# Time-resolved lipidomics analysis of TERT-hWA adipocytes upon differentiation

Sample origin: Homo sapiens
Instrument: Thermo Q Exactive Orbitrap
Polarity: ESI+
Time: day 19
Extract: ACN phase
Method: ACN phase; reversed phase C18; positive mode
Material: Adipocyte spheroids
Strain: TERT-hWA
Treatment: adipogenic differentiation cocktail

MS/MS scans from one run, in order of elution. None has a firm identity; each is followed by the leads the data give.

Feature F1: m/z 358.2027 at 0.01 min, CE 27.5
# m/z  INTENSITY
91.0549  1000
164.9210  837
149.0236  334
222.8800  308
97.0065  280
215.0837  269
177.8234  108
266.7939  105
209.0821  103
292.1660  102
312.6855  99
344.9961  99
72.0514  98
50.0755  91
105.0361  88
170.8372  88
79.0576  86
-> Tentative composition C21H28NO4+. A better scan would help confirm this. Some main peaks are unassigned, so the spectrum may be mixed.

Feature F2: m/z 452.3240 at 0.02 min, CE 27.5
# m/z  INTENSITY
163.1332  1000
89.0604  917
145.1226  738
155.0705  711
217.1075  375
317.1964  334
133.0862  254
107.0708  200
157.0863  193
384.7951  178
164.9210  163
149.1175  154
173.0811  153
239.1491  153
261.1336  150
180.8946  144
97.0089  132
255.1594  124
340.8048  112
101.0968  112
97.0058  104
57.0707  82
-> Likely Bis[2-(2-butoxyethoxy)ethyl] hexandioate, CCCCOCCOCCOC(=O)CCCCC(=O)OCCOCCOCCCC (C22H42O8, [M+NH4]+). (p = 0.70).
Fragment ions: 57.0707 C4H9+ (*CCCC) | 89.0604 C4H9O2+ | 101.0968 C6H13O+ (*CCOCCCC) | 107.0708 C4H11O3+ | 133.0862 C6H13O3+ | 145.1226 C8H17O2+ (*CCOCCOCCCC) | 149.1175 C7H17O3+ | 155.0705 C8H11O3+ | 157.0863 C8H13O3+ | 163.1332 C8H19O3+ (*OCCOCCOCCCC) | 173.0811 C8H13O4+ | 217.1075 C10H17O5+ | 239.1491 C10H23O6+
Candidates for C22H42O8 [M+NH4]+, with the chance of each: 70% Bis[2-(2-butoxyethoxy)ethyl] hexandioate, CCCCOCCOCCOC(=O)CCCCC(=O)OCCOCCOCCCC | 30% other

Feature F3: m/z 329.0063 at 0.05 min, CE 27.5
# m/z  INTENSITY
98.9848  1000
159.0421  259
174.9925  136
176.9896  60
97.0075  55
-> Tentative composition C9H19Cl3O4P+. What was isolated is the M+2 isotope of that ion.

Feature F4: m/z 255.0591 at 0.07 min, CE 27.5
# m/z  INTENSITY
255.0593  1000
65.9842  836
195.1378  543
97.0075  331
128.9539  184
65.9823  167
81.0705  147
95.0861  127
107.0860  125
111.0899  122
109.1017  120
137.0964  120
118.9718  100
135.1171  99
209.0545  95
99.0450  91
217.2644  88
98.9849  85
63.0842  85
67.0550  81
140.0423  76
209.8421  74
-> Losses from the precursor: CH2O2 to 209.0545.

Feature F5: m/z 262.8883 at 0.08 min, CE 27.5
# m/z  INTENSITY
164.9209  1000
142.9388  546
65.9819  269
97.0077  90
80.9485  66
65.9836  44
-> Likely inorganic or metal-containing ion. (p = 0.80)

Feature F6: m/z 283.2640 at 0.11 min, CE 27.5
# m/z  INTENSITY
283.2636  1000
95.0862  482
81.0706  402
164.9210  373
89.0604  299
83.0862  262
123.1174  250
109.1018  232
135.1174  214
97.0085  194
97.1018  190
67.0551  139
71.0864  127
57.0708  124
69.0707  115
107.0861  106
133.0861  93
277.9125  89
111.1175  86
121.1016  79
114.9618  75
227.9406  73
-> Ion C18H35O2+, likely [M+H]+ of C18H34O2; structure open. (p = 0.76).
Fragment ions: 57.0708 C4H9+ | 67.0551 C5H7+ | 69.0707 C5H9+ | 71.0864 C5H11+ | 81.0706 C6H9+ | 83.0862 C6H11+ | 95.0862 C7H11+ | 97.1018 C7H13+ | 107.0861 C8H11+ | 109.1018 C8H13+ | 111.1175 C8H15+ | 121.1016 C9H13+ | 123.1174 C9H15+ | 135.1174 C10H15+ | 283.2636 C18H35O2+ (precursor)

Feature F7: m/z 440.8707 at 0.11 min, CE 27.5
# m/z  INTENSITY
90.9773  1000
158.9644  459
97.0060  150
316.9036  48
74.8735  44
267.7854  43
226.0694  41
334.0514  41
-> Likely inorganic or metal-containing ion. (p = 0.80)

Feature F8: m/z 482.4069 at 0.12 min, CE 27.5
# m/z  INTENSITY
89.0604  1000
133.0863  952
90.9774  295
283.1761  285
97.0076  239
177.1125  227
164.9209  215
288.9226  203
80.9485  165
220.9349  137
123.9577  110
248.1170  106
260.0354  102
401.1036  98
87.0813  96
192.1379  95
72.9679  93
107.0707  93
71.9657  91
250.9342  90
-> Ion C25H56NO7+, likely [M+NH4]+ of C25H52O7; structure open. (p = 0.89).
Fragment ions: 87.0813 C5H11O+ | 107.0707 C4H11O3+ | 192.1379 C12H18NO+ | 283.1761 C12H27O7+
Candidates for C25H52O7 [M+NH4]+, with the chance of each: 33% CCCCCCCCCCCCCOCCOCCOCCOCCOCCOCCO | 4% CCCCCCCCCCCC(C)OCCOCCOCCOCCOCCOCCO (in silico) | 63% other

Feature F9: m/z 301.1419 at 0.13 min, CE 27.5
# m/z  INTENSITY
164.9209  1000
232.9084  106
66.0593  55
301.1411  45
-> Ion formula C16H22NaO4+; adduct and structure open. This ion alone may not settle the call. Some main peaks are unassigned, so the spectrum may be mixed. The spectrum may be mixed.

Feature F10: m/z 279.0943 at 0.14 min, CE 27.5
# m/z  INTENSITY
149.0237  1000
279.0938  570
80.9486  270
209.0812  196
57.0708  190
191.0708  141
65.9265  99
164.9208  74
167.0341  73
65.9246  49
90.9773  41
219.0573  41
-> Tentative composition C18H16OP+. Some main peaks are unassigned, so the spectrum may be mixed. The spectrum may be mixed.

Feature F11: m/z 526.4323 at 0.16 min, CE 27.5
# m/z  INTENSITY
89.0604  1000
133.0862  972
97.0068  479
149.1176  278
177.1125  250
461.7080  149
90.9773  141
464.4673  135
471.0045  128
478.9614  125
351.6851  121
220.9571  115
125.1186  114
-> Ion C27H60NO8+, likely [M+NH4]+ of C27H56O8; structure open. A better scan would help confirm this. (p = 0.78).
Fragment ions: 149.1176 C7H17O3+
Candidates for C27H56O8 [M+NH4]+, with the chance of each: 32% CCCCCCCCCCCCCOCCOCCOCCOCCOCCOCCOCCO | 4% CC(C)CCCCCCCCCCOCCOCCOCCOCCOCCOCCOCCO | 64% other

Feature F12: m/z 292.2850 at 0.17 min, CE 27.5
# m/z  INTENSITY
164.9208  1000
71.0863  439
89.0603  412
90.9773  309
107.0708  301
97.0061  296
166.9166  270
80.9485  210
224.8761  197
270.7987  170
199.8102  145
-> Ion formula C16H38NO3+; adduct and structure open. A better scan would help confirm this. Some main peaks are unassigned, so the spectrum may be mixed.

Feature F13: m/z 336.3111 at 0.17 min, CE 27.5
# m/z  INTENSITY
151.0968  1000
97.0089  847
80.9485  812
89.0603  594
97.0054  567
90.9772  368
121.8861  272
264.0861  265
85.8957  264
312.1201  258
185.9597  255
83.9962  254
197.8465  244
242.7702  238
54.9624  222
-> Ion formula C18H42NO4+; adduct and structure open. A better scan would help confirm this. Some main peaks are unassigned, so the spectrum may be mixed.

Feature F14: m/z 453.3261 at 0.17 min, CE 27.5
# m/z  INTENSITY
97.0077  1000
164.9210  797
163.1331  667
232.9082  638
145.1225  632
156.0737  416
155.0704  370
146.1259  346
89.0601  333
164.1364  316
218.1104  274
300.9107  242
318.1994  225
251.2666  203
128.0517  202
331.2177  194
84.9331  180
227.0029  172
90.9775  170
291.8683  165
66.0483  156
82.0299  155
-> Ion formula C22H46NO8+; adduct and structure open. What was isolated is the M+1 isotope of that ion.

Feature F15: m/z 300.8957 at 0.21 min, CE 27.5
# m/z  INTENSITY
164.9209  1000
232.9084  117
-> Likely inorganic or metal-containing ion. (p = 0.80)
